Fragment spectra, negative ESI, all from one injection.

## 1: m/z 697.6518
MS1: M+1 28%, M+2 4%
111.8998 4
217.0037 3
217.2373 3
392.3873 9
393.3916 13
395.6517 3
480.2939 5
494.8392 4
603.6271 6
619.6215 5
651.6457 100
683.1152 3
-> Ion formula C43H86NO5-; adduct and structure open. Class: Sphingolipids. What was isolated is the M+1 isotope of that ion. It comes off at 637 s. CE 35.

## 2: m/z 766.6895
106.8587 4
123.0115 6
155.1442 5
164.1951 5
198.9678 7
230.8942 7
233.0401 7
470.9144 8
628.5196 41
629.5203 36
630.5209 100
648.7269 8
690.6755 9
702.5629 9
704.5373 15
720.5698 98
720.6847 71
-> Ion formula C47H92NO6-; adduct and structure open. Much of the strong signal is not assigned to this ion. The spectrum may be mixed. It comes off at 637 s. CE 35.

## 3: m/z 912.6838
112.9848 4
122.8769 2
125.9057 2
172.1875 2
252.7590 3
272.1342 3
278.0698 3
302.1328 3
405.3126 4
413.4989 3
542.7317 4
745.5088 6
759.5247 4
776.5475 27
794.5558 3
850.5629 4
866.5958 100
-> Best ion formula, uncertain: C53H95NNaO9-. This ion alone may not settle the call. Much of the strong signal is not assigned to this ion. The spectrum may be mixed. It comes off at 648 s. CE 35.

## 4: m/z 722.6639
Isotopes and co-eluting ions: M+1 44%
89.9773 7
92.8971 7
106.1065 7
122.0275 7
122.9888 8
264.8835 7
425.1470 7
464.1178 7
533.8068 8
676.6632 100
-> A weak lead: Cer 44:1;O2, C44H87NO3, [M+HCOO]-. It comes off at 662 s. CE 35.
Peaks:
- 676.6632: C44H86NO3- (loss of CH2O2)

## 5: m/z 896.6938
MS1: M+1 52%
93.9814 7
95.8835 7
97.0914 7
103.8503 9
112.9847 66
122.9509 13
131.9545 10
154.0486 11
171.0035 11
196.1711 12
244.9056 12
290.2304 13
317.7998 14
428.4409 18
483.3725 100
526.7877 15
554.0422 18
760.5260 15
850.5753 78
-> Best ion formula, uncertain: C53H95NNaO8-. This ion alone may not settle the call. It comes off at 675 s. CE 35.
Peaks:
- 112.9847: C2H2NaO4-
- 154.0486: C5H9NNaO3-
- 196.1711: C12H22NO-
- 290.2304: C15H32NO4-

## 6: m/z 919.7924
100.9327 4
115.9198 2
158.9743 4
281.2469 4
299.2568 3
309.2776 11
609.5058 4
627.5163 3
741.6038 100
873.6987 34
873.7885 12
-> Best ion formula, uncertain: C57H107O8-. Much of the strong signal is not assigned to this ion. The spectrum may be mixed. It comes off at 680 s. CE 35.

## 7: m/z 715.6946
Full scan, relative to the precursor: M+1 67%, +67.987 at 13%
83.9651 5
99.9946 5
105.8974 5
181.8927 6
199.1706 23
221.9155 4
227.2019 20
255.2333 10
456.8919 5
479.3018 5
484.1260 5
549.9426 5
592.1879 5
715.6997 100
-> Ranked ion formulas (unconfirmed): C48H91O3- 0.19. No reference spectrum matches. It comes off at 685 s. CE 35.

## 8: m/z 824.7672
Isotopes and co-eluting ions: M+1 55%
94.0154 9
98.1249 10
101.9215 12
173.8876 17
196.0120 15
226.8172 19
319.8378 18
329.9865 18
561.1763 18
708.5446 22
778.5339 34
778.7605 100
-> Best ion formula, uncertain: C51H102NO6-. Much of the strong signal is not assigned to this ion. It comes off at 727 s. CE 35.

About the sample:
Source: Homo sapiens
MS platform: Obitrap ID-X Tribrid
Study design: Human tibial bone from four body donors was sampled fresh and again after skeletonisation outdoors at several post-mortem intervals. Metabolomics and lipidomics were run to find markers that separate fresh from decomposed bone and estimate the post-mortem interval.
Decomposition stage: Skeletonised
Time: 834 days post-mortem
Material: tibial bone
Clinical group: deceased body donor
Method: HILIC, negative ESI, metabolomics
Project: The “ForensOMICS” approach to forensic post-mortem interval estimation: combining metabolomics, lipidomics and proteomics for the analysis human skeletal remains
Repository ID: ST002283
